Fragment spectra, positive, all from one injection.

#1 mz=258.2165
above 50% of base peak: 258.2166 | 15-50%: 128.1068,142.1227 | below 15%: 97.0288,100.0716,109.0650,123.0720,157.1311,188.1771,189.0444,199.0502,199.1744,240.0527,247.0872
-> Small ions: 142.1227 C8H16NO+. No confident formula. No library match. Retention 1.9 min.

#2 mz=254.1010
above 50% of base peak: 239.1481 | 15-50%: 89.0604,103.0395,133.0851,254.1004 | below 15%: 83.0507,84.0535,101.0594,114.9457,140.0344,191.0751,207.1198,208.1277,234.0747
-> Best ion formula, uncertain: C12H16NO5+. A better scan would help confirm this. Much of the strong signal is not assigned to this ion. Retention 2.2 min.

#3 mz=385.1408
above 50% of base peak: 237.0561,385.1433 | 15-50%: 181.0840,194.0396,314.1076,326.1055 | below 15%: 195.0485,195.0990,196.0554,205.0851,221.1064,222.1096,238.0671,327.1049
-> Best ion formula, uncertain: C17H25N2O6S+. (p = 0.72). Retention 2.3 min.
Peak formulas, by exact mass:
  194.0396 = C10H10O2S+•
  205.0851 = C12H13O3+
  221.1064 = C15H13N2+
  237.0561 = C12H13O3S+
  238.0671 = C15H12NS+
  314.1076 = C17H18N2O2S+•
  326.1055 = C15H20NO5S+ (C2H5NO lost)
  385.1433 = C17H25N2O6S+ precursor

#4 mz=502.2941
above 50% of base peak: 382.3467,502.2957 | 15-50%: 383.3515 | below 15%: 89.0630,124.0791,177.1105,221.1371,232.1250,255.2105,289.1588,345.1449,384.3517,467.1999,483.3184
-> Best ion formula, uncertain: C27H45NNaO4S+. A better scan would help confirm this. Retention 4.0 min.

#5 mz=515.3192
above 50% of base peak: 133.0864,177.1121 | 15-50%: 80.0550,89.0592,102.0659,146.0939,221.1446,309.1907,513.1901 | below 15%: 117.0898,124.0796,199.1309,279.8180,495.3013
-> Small ions: 133.0864 C6H13O3+, 89.0592 C4H9O2+. Commonly read as 133.0864 (polyethylene glycol unit), 89.0592 (polyethylene glycol unit), though other structures fit. No confident formula. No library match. Retention 4.1 min.

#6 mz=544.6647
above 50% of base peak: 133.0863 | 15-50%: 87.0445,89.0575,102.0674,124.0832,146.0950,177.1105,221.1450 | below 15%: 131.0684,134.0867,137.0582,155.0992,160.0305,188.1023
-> Small ions: 133.0863 C6H13O3+, 87.0445 C4H7O2+. Commonly read as 133.0863 (polyethylene glycol unit), though other structures fit. No confident formula. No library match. Retention 4.1 min.

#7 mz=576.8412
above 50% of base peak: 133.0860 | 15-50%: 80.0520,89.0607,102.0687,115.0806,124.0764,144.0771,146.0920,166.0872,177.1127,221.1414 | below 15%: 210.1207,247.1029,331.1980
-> Small ions: 133.0860 C6H13O3+, 124.0764 C7H10NO+. Commonly read as 133.0860 (polyethylene glycol unit), though other structures fit. No confident formula. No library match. Retention 4.2 min.

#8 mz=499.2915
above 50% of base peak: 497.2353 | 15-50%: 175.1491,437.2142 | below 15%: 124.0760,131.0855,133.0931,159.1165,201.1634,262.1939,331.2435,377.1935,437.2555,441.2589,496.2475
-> Best ion formula, uncertain: C26H43O9+. A better scan would help confirm this. Much of the strong signal is not assigned to this ion. Retention 5.5 min.

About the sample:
Source: Homo sapiens
Mass spectrometer: maXis impact HD
Preparation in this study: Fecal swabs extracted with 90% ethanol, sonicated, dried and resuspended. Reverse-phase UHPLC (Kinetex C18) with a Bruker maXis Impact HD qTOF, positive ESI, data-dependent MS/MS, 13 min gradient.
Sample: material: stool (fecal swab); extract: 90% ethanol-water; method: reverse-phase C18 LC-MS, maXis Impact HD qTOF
Study: American Gut Phase 1 - Metabolomics
Keywords: human, stool, fecal, metabolome
Accession: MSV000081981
